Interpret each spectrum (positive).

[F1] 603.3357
| 125.094 | 8 |;
| 171.101 | 15 | "C9H15O3+";
| 189.111 | 11 | "C9H17O4+";
| 227.128 | 52 | "C12H19O4+";
| 228.130 | 10 |;
| 245.138 | 6 | "C12H21O5+";
| 397.220 | 40 | "C21H33O7+";
| 398.225 | 11 |;
| 415.233 | 100 | "C21H35O8+";
| 416.231 | 26 |;
| 567.315 | 25 | "C30H47O10+ loss of 2 H2O";
| 568.318 | 10 |;
| 585.325 | 32 | "C30H49O11+ loss of H2O";
| 586.331 | 13 |
Which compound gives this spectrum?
Ion formula probably C30H51O12+. Observed at 5.2 min.

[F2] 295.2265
| 95.083 | 10 |;
| 107.085 | 14 | "C8H11+";
| 121.098 | 7 |;
| 123.115 | 6 |;
| 147.113 | 5 |;
| 179.141 | 5 |;
| 189.112 | 10 |;
| 211.134 | 6 | "C12H19O3+ loss of C6H12";
| 241.196 | 8 | "C18H25+ loss of 3 H2O";
| 259.205 | 12 | "C18H27O+ loss of 2 H2O";
| 277.216 | 100 | "C18H29O2+ loss of H2O";
| 278.221 | 17 |;
| 279.233 | 14 |;
| 295.223 | 42 | "C18H31O3+ precursor"
Best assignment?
Ion C18H31O3+, likely [M+H]+ of C18H30O3; structure open. Observed at 5.3 min.

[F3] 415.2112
| 95.054 | 5 |;
| 107.085 | 8 | "C8H11+";
| 119.085 | 100 | "C9H11+";
| 120.086 | 12 |;
| 133.069 | 4 |;
| 133.085 | 3 |;
| 135.078 | 9 |;
| 136.082 | 4 |;
| 147.065 | 6 | "C6H11O4+";
| 167.081 | 4 |;
| 229.143 | 4 | "C12H21O4+";
| 275.206 | 4 |;
| 281.137 | 11 | "C15H21O5+";
| 283.156 | 4 |
What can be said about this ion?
Ion C24H31O6+, likely [M+H]+ of C24H30O6; structure open. Observed at 5.3 min.

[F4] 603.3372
| 125.097 | 9 | "C8H13O+";
| 171.102 | 20 | "C9H15O3+";
| 189.110 | 12 |;
| 227.127 | 60 | "C12H19O4+";
| 245.140 | 16 | "C12H21O5+";
| 397.219 | 38 | "C21H33O7+";
| 398.232 | 19 |;
| 415.234 | 100 | "C21H35O8+";
| 416.232 | 21 |;
| 567.318 | 24 | "C30H47O10+ loss of 2 H2O";
| 568.318 | 11 |;
| 585.322 | 38 | "C30H49O11+ loss of H2O";
| 586.332 | 17 |;
| 587.340 | 8 |
Identity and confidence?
Ion formula probably C30H51O12+. Observed at 5.3 min.

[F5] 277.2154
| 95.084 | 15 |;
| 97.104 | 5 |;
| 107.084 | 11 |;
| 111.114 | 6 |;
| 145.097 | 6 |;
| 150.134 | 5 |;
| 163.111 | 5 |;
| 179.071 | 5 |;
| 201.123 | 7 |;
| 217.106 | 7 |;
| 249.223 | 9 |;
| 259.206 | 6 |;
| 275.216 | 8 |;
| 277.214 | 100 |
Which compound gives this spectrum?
Composition C18H29O2+; not identified further. Observed at 5.3 min.

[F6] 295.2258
| 95.085 | 13 | "C7H11+";
| 99.081 | 9 | "C6H11O+";
| 107.085 | 11 | "C8H11+";
| 119.085 | 13 | "C9H11+";
| 147.116 | 6 | "C11H15+";
| 161.131 | 8 | "C12H17+";
| 163.151 | 6 |;
| 189.109 | 23 |;
| 241.198 | 12 |;
| 249.223 | 6 | "C17H29O+ loss of CH2O2";
| 259.206 | 9 | "C18H27O+ loss of 2 H2O";
| 277.215 | 100 | "C18H29O2+ loss of H2O";
| 278.219 | 17 |;
| 295.224 | 78 | "C18H31O3+ precursor"
Annotation?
Composition C18H31O3+; not identified further. Observed at 5.3 min.

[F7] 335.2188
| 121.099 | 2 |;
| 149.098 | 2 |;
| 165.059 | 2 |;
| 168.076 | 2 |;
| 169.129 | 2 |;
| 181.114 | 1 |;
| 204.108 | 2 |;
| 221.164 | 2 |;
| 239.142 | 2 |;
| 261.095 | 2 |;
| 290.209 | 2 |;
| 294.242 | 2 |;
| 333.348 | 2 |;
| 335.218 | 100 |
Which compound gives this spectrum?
Ion formula probably C20H31O4+. A better scan would help confirm this. Observed at 5.3 min.

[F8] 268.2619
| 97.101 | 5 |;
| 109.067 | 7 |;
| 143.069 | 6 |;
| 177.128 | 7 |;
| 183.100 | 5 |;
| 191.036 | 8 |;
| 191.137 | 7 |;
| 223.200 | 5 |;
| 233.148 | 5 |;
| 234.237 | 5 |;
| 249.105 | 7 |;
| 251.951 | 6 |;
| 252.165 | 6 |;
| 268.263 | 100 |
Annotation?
Ion formula probably C17H34NO+. A better scan would help confirm this. Observed at 5.3 min.

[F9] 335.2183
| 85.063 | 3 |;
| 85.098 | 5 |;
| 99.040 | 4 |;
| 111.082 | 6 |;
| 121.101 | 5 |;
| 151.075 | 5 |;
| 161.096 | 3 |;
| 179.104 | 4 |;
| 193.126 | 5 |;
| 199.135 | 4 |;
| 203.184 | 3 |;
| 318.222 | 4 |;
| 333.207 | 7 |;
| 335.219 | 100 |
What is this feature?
Ion formula probably C20H31O4+. A better scan would help confirm this. Observed at 5.3 min.

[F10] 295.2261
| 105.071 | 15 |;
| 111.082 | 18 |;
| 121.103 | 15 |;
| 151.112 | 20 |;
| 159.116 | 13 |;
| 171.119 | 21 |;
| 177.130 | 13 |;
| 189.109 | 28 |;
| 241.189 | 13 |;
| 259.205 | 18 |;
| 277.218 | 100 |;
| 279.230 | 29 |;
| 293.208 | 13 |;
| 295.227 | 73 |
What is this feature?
Composition C18H31O3+; not identified further. Observed at 5.3 min.

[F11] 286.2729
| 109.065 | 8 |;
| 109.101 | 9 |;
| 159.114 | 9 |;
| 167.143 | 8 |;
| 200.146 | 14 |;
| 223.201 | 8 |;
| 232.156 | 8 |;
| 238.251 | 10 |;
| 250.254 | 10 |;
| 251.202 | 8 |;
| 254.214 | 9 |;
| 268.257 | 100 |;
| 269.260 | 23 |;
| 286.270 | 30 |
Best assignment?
Composition C17H36NO2+; not identified further. A better scan would help confirm this. Much of the strong signal is not assigned to this ion. Observed at 5.3 min.

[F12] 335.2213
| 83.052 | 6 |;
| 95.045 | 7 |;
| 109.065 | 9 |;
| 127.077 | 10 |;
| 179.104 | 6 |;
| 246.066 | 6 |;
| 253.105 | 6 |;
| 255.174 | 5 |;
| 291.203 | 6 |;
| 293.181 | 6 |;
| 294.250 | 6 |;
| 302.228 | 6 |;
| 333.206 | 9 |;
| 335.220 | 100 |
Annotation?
Ion formula probably C20H31O4+. Observed at 5.3 min.

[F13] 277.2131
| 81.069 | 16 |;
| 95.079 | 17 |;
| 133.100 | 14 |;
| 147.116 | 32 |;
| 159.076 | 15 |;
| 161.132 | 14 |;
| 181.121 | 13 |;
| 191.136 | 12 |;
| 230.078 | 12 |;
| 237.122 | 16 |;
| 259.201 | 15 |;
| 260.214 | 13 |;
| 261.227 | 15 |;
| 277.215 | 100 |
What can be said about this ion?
Ion formula probably C18H29O2+. A better scan would help confirm this. Observed at 5.3 min.

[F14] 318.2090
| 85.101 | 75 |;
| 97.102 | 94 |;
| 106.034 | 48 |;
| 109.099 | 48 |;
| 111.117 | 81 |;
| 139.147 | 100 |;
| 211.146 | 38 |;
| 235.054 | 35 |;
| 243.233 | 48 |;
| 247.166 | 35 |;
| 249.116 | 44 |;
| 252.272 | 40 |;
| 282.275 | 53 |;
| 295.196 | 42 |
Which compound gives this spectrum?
Ion C16H32NO3S+, likely [M+H]+ of C16H31NO3S; structure open. Observed at 5.3 min.

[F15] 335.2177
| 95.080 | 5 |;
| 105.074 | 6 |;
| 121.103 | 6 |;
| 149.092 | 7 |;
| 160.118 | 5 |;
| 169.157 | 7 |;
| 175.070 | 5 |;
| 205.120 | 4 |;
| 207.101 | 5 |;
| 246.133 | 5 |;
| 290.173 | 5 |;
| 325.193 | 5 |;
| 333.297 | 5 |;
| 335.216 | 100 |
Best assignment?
Ion formula probably C18H32NaO4+. A better scan would help confirm this. Observed at 5.4 min.

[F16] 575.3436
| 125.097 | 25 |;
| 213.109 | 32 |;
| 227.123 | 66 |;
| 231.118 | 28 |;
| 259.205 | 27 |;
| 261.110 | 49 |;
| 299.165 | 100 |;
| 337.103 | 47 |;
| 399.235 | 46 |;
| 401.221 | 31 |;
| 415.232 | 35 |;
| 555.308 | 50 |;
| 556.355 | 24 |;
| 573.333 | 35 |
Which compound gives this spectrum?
Low-mass fragments fit 125.097 C8H13O+. Observed at 5.4 min.

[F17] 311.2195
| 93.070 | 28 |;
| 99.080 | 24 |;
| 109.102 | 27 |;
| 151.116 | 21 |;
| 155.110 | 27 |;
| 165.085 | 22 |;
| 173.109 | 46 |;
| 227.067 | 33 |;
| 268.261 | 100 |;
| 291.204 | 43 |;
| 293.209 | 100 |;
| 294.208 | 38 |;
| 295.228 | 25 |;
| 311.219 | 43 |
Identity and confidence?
Ion formula probably C18H31O4+. A better scan would help confirm this. Much of the strong signal is not assigned to this ion. Observed at 5.4 min.

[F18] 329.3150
| 149.059 | 14 |;
| 268.263 | 100 | "C17H34NO+ loss of C2H7NO";
| 269.265 | 18 |;
| 329.314 | 70 | "C19H41N2O2+ precursor"
Annotation?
[M+H]+ of C19H40N2O2; probably N,N-dimethyl-3-(tetradecanoylamino)propan-1-amine oxide, CCCCCCCCCCCCCC(=O)NCCC[N+](C)(C)[O-] or a near isomer. Observed at 5.4 min.
Chance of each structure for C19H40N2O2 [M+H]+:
- 74% N,N-dimethyl-3-(tetradecanoylamino)propan-1-amine oxide, CCCCCCCCCCCCCC(=O)NCCC[N+](C)(C)[O-]
- 26% something else

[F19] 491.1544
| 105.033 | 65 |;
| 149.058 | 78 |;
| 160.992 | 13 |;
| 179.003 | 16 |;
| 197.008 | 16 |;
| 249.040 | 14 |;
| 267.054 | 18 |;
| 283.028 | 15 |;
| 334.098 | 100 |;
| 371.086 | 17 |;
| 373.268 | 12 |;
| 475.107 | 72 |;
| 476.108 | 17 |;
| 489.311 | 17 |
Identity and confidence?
Ion formula probably C24H27O11+. A better scan would help confirm this. Much of the strong signal is not assigned to this ion. Observed at 5.4 min.

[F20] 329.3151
| 105.031 | 4 |;
| 149.061 | 29 |;
| 163.078 | 4 |;
| 164.147 | 4 |;
| 189.164 | 4 |;
| 203.102 | 4 |;
| 211.201 | 5 |;
| 237.221 | 5 | "C16H29O+ loss of C3H12N2O";
| 249.149 | 4 |;
| 268.262 | 100 | "C17H34NO+ loss of C2H7NO";
| 269.267 | 23 |;
| 294.225 | 5 |;
| 315.123 | 6 |;
| 329.317 | 51 | "C19H41N2O2+ precursor"
Best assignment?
Ion C19H41N2O2+, likely [M+H]+ of C19H40N2O2; structure open. A better scan would help confirm this. Observed at 5.5 min.
Chance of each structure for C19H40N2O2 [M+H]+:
- 42% N,N-dimethyl-3-(tetradecanoylamino)propan-1-amine oxide, CCCCCCCCCCCCCC(=O)NCCC[N+](C)(C)[O-]
- 58% something else

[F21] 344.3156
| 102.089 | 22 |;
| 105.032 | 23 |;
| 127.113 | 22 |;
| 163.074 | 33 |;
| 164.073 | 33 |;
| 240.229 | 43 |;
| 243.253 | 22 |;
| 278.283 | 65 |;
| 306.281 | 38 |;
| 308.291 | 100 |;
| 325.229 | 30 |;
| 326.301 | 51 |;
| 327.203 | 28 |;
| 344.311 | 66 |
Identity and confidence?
Low-mass fragments fit 127.113 C8H15O+. Observed at 5.5 min.

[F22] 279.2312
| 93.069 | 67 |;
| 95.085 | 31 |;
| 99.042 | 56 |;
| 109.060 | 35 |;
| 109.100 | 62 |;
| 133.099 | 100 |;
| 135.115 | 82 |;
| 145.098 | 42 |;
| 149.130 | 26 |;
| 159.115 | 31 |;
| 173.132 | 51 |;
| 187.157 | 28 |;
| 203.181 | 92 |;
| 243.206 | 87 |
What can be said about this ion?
Composition C18H31O2+; not identified further. A better scan would help confirm this. Much of the strong signal is not assigned to this ion. Observed at 5.5 min.

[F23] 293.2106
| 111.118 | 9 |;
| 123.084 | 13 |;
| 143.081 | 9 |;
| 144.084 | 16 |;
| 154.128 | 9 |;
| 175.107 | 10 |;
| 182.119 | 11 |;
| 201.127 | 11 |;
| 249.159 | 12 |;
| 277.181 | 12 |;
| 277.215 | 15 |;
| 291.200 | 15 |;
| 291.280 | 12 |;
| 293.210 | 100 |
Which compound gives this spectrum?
Ion formula probably C18H29O3+. A better scan would help confirm this. Observed at 5.5 min.

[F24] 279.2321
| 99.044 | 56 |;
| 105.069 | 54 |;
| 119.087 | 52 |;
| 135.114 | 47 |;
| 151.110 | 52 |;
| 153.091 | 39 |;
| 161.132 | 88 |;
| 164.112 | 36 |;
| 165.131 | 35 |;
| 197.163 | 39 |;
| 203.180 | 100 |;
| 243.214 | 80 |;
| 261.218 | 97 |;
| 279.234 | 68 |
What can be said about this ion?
Composition C18H31O2+; not identified further. Observed at 5.5 min.

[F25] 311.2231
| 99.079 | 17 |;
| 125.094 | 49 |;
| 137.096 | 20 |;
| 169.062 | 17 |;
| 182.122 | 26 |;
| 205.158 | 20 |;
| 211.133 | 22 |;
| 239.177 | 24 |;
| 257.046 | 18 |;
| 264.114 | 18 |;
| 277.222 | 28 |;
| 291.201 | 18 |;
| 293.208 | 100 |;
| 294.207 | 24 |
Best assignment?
Composition C18H31O4+; not identified further. A better scan would help confirm this. Much of the strong signal is not assigned to this ion. Observed at 5.5 min.

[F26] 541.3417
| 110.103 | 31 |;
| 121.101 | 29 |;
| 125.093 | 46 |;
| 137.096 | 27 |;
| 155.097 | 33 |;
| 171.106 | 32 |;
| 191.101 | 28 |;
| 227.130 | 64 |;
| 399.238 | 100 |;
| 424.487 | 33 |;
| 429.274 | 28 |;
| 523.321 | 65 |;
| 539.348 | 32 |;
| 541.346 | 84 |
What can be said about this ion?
Low-mass fragments fit 121.101 C9H13+. Observed at 5.5 min.

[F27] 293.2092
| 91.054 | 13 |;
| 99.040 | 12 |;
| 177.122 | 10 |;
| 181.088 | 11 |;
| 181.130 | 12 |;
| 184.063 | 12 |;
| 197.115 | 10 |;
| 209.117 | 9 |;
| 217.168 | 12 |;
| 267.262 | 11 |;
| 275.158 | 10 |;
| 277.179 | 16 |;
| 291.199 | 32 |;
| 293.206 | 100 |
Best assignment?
Low-mass fragments fit 91.054 C7H7+. Often a marker: 91.054 (benzyl or tropylium); isomers are possible. Observed at 5.5 min.

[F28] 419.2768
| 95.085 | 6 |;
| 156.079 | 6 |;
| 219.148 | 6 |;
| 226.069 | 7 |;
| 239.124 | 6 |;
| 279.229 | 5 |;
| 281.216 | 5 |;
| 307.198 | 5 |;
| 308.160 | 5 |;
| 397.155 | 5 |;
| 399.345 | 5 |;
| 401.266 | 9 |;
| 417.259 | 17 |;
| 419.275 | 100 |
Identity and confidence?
Ion formula probably C25H39O5+. A better scan would help confirm this. Observed at 5.5 min.

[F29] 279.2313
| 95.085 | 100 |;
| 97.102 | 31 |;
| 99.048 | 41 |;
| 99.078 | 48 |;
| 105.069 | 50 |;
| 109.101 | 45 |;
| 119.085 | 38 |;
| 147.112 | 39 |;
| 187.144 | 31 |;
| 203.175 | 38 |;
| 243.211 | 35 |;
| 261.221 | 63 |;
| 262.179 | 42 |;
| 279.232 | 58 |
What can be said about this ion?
Composition C18H31O2+; not identified further. Much of the strong signal is not assigned to this ion. Observed at 5.6 min.

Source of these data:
Sample origin: Homo sapiens
MS platform: maXis
Preparation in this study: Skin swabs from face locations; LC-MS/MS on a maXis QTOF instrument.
Sample metadata: material: facial skin swab; time: day 1, 4 hours after first use; treatment: Colgate facial cleanser
Study: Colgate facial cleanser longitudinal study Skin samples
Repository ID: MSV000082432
